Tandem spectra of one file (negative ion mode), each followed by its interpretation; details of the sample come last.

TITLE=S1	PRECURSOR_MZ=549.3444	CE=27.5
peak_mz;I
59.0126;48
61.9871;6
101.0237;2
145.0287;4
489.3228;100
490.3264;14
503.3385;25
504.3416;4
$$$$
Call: Tentative formulas, best first: C32H45N4O4- 0.34. Neutral losses: CH2O2 to 503.3385, C2H4O2 to 489.3228.

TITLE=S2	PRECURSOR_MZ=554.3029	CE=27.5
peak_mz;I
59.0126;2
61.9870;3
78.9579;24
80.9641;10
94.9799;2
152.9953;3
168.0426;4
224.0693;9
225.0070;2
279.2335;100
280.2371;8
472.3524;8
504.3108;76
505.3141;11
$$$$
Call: Probably LPC 18:2, C26H50NO7P, as [M+Cl]-.

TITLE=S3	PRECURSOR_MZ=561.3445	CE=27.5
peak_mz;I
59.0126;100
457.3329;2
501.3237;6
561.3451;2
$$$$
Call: Tentative formulas, best first: C33H45N4O4- 0.08.

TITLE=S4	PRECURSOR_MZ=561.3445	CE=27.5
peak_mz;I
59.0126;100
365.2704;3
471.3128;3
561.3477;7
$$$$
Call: Tentative formulas, best first: C33H45N4O4- 0.15.

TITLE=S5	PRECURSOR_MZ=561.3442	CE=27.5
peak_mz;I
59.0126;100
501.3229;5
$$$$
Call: Ion formula probably C33H45N4O4-.
Fragment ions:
501.3229 = C31H41N4O2- (loss of C2H4O2)

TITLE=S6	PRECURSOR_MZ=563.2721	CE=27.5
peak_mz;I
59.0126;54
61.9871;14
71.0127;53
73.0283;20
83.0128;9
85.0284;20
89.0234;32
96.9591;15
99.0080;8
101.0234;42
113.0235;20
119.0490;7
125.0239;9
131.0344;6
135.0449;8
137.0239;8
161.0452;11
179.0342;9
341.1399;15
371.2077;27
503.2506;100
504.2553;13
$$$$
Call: Tentative formulas, best first: C27H39N4O9- 0.09. Neutral losses: C2H4O2 to 503.2506.

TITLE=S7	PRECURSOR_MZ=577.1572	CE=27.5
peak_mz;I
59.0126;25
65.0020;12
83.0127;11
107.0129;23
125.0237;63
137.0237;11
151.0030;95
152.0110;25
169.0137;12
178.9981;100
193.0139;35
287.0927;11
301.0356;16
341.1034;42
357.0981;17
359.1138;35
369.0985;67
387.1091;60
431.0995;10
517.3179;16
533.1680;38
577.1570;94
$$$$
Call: Likely formula C27H30O14 ([M-H]-, ion C27H29O14-).
Fragment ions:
125.0237 = C6H5O3-
137.0237 = C7H5O3-
152.0110 = C7H4O4-•
169.0137 = C7H5O5-
193.0139 = C9H5O5-
287.0927 = C16H15O5-
301.0356 = C15H9O7-
341.1034 = C19H17O6-
357.0981 = C19H17O7-
359.1138 = C19H19O7-
369.0985 = C20H17O7-
387.1091 = C20H19O8- (loss of C7H10O6)
431.0995 = C21H19O10- (loss of C6H10O4)
533.1680 = C26H29O12- (loss of CO2)
577.1570 = C27H29O14- (precursor)

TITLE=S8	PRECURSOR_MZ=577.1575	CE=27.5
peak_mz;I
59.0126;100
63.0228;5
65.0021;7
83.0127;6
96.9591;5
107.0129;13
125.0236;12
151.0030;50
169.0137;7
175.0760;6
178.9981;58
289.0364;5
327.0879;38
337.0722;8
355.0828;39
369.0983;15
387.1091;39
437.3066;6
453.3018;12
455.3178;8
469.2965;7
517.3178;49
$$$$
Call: Tentative formulas, best first: C28H25N4O10- 0.12.
